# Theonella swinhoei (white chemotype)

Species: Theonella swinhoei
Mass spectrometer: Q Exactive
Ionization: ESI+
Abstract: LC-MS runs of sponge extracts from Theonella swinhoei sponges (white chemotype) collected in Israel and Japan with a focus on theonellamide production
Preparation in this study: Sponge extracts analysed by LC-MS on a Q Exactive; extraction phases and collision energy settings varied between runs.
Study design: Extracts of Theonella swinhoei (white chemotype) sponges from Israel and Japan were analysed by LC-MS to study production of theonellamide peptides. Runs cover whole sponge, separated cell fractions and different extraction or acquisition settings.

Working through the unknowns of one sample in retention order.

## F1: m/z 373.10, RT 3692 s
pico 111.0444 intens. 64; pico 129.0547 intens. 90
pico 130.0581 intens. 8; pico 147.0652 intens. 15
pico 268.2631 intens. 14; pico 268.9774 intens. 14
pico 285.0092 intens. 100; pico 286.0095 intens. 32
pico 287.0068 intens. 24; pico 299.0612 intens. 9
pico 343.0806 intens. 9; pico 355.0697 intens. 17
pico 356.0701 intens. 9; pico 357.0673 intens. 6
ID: Probably not a sample metabolite as such: magnesium adduct ion, MgC18H18N2O4Na+. Estimated probability 0.52.

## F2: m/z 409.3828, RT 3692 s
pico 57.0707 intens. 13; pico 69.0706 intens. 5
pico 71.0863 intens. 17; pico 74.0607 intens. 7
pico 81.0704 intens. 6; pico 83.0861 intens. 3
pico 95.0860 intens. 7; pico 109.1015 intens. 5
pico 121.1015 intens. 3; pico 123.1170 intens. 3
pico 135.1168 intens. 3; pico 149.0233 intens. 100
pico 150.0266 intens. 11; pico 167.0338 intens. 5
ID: Small ions: 109.1015 C8H13+, 95.0860 C7H11+, 81.0704 C6H9+, 74.0607 C3H8NO+, 71.0863 C5H11+, 57.0707 C4H9+. No confident formula. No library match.

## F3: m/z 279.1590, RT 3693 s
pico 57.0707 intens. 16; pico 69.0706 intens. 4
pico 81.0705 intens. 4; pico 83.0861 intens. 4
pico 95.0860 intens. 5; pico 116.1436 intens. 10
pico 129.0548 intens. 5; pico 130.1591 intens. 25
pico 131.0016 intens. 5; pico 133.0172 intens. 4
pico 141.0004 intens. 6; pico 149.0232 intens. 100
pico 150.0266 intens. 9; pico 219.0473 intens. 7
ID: Small ions: 130.1591 C8H20N+, 116.1436 C7H18N+, 95.0860 C7H11+, 57.0707 C4H9+. No confident formula. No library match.

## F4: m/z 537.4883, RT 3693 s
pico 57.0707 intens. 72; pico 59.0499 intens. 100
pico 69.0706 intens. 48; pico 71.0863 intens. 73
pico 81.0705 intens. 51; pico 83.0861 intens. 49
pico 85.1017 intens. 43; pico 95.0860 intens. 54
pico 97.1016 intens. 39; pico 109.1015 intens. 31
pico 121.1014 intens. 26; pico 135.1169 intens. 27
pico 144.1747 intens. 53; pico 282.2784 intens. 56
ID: Small ions: 144.1747 C9H22N+, 135.1169 C10H15+, 121.1014 C9H13+, 109.1015 C8H13+, 97.1016 C7H13+, 95.0860 C7H11+, 85.1017 C6H13+, 83.0861 C6H11+, 81.0705 C6H9+, 71.0863 C5H11+, 69.0706 C5H9+, 59.0499 C3H7O+, 57.0707 C4H9+. No confident formula. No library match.

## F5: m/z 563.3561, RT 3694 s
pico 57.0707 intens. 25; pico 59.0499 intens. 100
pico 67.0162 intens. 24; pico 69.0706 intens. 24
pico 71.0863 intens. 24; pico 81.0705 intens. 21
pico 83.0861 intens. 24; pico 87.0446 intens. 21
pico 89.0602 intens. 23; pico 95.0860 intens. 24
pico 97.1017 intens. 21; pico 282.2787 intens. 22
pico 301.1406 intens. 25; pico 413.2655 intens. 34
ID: Small ions: 97.1017 C7H13+, 95.0860 C7H11+, 89.0602 C4H9O2+, 87.0446 C4H7O2+, 83.0861 C6H11+, 81.0705 C6H9+, 71.0863 C5H11+, 69.0706 C5H9+, 59.0499 C3H7O+, 57.0707 C4H9+. Often a marker: 89.0602 (polyethylene glycol unit); isomers are possible. No confident formula. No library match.

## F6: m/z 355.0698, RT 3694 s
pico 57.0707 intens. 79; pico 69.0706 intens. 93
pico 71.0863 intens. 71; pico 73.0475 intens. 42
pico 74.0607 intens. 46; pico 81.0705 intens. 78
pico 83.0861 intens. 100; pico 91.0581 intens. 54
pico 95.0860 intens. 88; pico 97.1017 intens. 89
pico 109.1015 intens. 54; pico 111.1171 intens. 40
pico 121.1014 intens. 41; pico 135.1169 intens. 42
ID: Small ions: 135.1169 C10H15+, 121.1014 C9H13+, 111.1171 C8H15+, 109.1015 C8H13+, 97.1017 C7H13+, 95.0860 C7H11+, 83.0861 C6H11+, 81.0705 C6H9+, 74.0607 C3H8NO+, 71.0863 C5H11+, 69.0706 C5H9+, 57.0707 C4H9+. No confident formula. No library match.

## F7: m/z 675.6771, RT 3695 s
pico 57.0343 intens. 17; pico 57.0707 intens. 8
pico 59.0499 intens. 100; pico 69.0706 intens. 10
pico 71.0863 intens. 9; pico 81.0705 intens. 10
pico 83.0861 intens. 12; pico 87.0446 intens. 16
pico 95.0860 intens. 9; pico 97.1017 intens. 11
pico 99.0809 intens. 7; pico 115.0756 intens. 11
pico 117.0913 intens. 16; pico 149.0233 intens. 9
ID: Small ions: 117.0913 C6H13O2+, 115.0756 C6H11O2+, 99.0809 C6H11O+, 97.1017 C7H13+, 95.0860 C7H11+, 87.0446 C4H7O2+, 83.0861 C6H11+, 81.0705 C6H9+, 71.0863 C5H11+, 69.0706 C5H9+, 59.0499 C3H7O+, 57.0707 C4H9+, 57.0343 C3H5O+. No confident formula. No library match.

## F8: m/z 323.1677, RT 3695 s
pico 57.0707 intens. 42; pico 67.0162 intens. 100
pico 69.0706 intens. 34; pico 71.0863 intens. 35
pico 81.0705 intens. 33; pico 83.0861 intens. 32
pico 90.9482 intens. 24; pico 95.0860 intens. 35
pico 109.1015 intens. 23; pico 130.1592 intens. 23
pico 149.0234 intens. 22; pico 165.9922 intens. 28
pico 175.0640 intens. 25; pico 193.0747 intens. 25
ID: Small ions: 130.1592 C8H20N+, 109.1015 C8H13+, 95.0860 C7H11+, 83.0861 C6H11+, 81.0705 C6H9+, 71.0863 C5H11+, 69.0706 C5H9+, 57.0707 C4H9+. No confident formula. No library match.

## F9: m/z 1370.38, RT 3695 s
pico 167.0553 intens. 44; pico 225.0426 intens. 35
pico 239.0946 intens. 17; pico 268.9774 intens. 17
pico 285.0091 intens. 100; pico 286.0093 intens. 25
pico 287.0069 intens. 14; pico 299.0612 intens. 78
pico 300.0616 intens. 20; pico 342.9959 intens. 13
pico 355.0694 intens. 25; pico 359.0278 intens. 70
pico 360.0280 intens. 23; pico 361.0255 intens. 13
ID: Reads as siloxane background ion. Estimated probability 0.95.

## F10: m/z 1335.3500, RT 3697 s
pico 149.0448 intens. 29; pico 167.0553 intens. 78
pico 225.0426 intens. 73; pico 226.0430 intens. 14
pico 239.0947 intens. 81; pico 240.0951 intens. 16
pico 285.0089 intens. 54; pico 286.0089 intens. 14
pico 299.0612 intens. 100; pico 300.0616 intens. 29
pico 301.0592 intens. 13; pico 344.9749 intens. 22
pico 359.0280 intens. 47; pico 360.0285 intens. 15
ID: Reads as siloxane background ion. Estimated probability 0.95.

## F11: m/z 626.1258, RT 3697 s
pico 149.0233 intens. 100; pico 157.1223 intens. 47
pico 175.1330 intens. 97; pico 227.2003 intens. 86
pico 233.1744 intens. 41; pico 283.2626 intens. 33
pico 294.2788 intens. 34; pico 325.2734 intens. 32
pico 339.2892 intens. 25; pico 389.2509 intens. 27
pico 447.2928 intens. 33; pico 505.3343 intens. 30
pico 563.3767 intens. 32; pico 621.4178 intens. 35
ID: No confident formula. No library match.

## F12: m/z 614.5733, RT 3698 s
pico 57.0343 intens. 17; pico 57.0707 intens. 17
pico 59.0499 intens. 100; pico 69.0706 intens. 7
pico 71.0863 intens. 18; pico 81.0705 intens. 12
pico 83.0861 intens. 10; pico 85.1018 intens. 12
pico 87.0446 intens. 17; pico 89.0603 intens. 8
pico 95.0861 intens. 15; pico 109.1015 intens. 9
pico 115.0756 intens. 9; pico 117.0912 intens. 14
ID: Small ions: 117.0912 C6H13O2+, 115.0756 C6H11O2+, 109.1015 C8H13+, 95.0861 C7H11+, 89.0603 C4H9O2+, 87.0446 C4H7O2+, 85.1018 C6H13+, 83.0861 C6H11+, 81.0705 C6H9+, 71.0863 C5H11+, 69.0706 C5H9+, 59.0499 C3H7O+, 57.0707 C4H9+, 57.0343 C3H5O+. No confident formula. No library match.

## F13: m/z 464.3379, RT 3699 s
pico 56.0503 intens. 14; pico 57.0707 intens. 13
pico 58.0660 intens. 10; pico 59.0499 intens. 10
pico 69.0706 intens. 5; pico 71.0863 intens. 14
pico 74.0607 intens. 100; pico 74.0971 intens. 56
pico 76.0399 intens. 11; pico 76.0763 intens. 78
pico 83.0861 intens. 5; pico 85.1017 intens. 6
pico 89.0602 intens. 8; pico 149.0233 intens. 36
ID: Small ions: 89.0602 C4H9O2+, 85.1017 C6H13+, 83.0861 C6H11+, 76.0763 C3H10NO+, 76.0399 C2H6NO2+, 74.0971 C4H12N+, 74.0607 C3H8NO+, 71.0863 C5H11+, 69.0706 C5H9+, 59.0499 C3H7O+, 58.0660 C3H8N+, 57.0707 C4H9+, 56.0503 C3H6N+. No confident formula. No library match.

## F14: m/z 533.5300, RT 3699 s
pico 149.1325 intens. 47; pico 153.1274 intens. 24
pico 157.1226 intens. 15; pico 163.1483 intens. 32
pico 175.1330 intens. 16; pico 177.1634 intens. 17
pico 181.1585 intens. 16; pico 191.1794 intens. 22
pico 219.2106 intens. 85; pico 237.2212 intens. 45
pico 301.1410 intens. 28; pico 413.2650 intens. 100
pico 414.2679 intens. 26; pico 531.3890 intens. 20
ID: Small ions: 163.1483 C12H19+, 157.1226 C9H17O2+, 149.1325 C11H17+. No confident formula. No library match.

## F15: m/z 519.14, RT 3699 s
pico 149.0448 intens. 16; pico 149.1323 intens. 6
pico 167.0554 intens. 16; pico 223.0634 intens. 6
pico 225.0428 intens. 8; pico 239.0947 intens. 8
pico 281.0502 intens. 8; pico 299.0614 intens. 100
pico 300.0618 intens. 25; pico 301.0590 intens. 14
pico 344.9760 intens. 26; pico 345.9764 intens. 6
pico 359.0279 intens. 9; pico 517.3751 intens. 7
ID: Reads as siloxane background ion. Estimated probability 0.95.

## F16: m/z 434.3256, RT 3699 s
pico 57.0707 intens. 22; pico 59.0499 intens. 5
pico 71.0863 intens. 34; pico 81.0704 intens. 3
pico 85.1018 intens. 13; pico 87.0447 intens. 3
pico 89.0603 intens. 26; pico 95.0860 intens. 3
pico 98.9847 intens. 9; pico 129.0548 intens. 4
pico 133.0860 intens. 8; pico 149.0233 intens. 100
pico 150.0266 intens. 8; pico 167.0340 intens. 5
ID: Small ions: 89.0603 C4H9O2+, 85.1018 C6H13+, 71.0863 C5H11+, 59.0499 C3H7O+, 57.0707 C4H9+. Often a marker: 89.0603 (polyethylene glycol unit); isomers are possible. No confident formula. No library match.

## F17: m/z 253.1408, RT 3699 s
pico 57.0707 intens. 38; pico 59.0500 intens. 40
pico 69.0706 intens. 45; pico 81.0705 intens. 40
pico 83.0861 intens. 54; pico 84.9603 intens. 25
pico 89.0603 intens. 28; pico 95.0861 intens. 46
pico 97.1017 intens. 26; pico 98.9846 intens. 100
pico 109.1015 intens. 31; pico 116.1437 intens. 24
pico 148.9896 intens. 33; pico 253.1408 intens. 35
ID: Small ions: 116.1437 C7H18N+, 109.1015 C8H13+, 97.1017 C7H13+, 95.0861 C7H11+, 89.0603 C4H9O2+, 83.0861 C6H11+, 81.0705 C6H9+, 69.0706 C5H9+, 59.0500 C3H7O+, 57.0707 C4H9+. Often a marker: 89.0603 (polyethylene glycol unit); isomers are possible. No confident formula. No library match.

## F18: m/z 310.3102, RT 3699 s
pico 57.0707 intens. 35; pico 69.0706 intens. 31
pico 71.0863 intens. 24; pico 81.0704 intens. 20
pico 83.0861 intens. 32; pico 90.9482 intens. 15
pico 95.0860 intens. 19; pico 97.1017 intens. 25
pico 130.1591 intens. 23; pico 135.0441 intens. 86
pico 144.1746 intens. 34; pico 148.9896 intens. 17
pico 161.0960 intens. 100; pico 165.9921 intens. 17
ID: Small ions: 144.1746 C9H22N+, 130.1591 C8H20N+, 97.1017 C7H13+, 95.0860 C7H11+, 83.0861 C6H11+, 81.0704 C6H9+, 71.0863 C5H11+, 69.0706 C5H9+, 57.0707 C4H9+. No confident formula. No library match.

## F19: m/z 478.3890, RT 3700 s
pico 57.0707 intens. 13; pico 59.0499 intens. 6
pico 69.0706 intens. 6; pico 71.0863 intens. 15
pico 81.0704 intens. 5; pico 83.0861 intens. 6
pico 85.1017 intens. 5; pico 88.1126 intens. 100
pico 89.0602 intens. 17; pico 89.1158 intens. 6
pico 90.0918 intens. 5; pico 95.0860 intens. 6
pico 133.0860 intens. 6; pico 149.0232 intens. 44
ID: Small ions: 95.0860 C7H11+, 90.0918 C4H12NO+, 89.0602 C4H9O2+, 88.1126 C5H14N+, 85.1017 C6H13+, 83.0861 C6H11+, 81.0704 C6H9+, 71.0863 C5H11+, 69.0706 C5H9+, 59.0499 C3H7O+, 57.0707 C4H9+. Often a marker: 89.0602 (polyethylene glycol unit); isomers are possible. No confident formula. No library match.

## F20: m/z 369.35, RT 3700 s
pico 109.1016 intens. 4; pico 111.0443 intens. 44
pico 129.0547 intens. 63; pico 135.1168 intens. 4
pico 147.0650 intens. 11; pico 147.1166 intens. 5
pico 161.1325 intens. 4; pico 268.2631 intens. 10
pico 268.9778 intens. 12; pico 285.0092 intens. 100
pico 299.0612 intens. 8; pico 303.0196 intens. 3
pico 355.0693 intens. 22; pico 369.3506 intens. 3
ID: Reads as siloxane background ion. Estimated probability 0.95.

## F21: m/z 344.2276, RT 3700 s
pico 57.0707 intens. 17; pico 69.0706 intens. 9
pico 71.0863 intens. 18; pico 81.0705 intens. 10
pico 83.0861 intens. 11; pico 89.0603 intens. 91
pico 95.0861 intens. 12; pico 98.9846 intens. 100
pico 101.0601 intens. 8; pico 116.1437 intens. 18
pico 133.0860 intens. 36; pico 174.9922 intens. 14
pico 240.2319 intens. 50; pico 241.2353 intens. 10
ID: Small ions: 116.1437 C7H18N+, 101.0601 C5H9O2+, 95.0861 C7H11+, 89.0603 C4H9O2+, 83.0861 C6H11+, 81.0705 C6H9+, 71.0863 C5H11+, 69.0706 C5H9+, 57.0707 C4H9+. Often a marker: 89.0603 (polyethylene glycol unit); isomers are possible. No confident formula. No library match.

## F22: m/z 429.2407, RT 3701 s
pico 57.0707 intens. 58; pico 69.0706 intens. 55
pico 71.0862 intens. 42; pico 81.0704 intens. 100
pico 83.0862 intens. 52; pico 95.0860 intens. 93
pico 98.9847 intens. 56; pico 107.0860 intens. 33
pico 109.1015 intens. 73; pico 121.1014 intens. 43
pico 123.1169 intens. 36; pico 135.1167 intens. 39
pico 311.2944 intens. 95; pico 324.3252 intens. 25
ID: Small ions: 123.1169 C9H15+, 121.1014 C9H13+, 109.1015 C8H13+, 107.0860 C8H11+, 95.0860 C7H11+, 83.0862 C6H11+, 81.0704 C6H9+, 71.0862 C5H11+, 69.0706 C5H9+, 57.0707 C4H9+. No confident formula. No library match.

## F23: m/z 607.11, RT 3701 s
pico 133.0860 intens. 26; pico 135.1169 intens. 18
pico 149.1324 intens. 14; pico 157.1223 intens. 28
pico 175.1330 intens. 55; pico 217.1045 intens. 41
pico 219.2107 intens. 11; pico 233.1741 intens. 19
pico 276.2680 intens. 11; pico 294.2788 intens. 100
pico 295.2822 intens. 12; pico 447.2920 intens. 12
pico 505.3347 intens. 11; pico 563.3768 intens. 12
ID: Small ions: 135.1169 C10H15+. No confident formula. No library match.

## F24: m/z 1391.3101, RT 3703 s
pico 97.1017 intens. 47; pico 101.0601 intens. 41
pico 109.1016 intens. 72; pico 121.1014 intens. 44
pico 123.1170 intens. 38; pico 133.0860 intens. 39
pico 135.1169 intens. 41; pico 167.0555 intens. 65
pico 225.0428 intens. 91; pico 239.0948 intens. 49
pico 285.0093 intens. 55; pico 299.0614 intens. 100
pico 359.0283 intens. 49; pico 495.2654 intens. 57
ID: Small ions: 135.1169 C10H15+, 123.1170 C9H15+, 121.1014 C9H13+, 109.1016 C8H13+, 101.0601 C5H9O2+, 97.1017 C7H13+. No confident formula. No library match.

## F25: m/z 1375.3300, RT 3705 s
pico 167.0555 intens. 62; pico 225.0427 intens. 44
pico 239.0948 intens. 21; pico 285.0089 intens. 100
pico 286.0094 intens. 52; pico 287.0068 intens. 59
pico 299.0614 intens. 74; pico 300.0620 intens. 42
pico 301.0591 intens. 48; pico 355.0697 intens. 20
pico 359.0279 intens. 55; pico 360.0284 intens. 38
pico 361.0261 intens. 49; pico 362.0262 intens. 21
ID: No confident formula. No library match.

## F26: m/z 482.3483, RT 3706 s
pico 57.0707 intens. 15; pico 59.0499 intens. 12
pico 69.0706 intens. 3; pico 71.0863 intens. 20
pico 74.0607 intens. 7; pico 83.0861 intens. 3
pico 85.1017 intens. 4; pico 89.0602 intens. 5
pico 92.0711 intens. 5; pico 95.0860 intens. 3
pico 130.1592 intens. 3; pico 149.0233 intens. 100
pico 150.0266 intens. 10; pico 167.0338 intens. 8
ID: Small ions: 92.0711 C3H10NO2+, 89.0602 C4H9O2+, 74.0607 C3H8NO+, 71.0863 C5H11+, 59.0499 C3H7O+, 57.0707 C4H9+. No confident formula. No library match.

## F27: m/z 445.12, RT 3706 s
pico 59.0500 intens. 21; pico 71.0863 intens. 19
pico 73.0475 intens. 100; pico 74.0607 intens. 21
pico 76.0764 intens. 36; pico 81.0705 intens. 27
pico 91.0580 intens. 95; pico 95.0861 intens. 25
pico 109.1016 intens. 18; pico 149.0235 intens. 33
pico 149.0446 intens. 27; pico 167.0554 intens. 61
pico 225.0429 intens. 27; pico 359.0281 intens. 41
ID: Small ions: 109.1016 C8H13+, 95.0861 C7H11+, 81.0705 C6H9+, 76.0764 C3H10NO+, 74.0607 C3H8NO+, 71.0863 C5H11+, 59.0500 C3H7O+. No confident formula. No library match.

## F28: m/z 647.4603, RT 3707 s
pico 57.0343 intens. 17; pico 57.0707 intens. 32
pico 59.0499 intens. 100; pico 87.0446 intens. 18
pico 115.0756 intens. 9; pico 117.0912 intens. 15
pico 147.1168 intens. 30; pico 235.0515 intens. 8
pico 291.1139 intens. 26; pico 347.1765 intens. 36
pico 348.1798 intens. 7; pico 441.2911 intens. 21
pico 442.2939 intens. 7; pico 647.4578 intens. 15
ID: Small ions: 117.0912 C6H13O2+, 115.0756 C6H11O2+, 87.0446 C4H7O2+, 59.0499 C3H7O+, 57.0707 C4H9+, 57.0343 C3H5O+. No confident formula. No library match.

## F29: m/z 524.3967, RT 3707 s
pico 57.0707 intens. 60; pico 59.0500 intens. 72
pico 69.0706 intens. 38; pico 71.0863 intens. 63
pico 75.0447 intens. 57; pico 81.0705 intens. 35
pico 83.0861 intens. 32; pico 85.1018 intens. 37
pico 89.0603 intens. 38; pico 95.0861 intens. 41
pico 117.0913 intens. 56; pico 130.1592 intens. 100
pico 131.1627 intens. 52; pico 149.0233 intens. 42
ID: Small ions: 130.1592 C8H20N+, 117.0913 C6H13O2+, 95.0861 C7H11+, 89.0603 C4H9O2+, 85.1018 C6H13+, 83.0861 C6H11+, 81.0705 C6H9+, 75.0447 C3H7O2+, 71.0863 C5H11+, 69.0706 C5H9+, 59.0500 C3H7O+, 57.0707 C4H9+. Often a marker: 89.0603 (polyethylene glycol unit); isomers are possible. No confident formula. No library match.
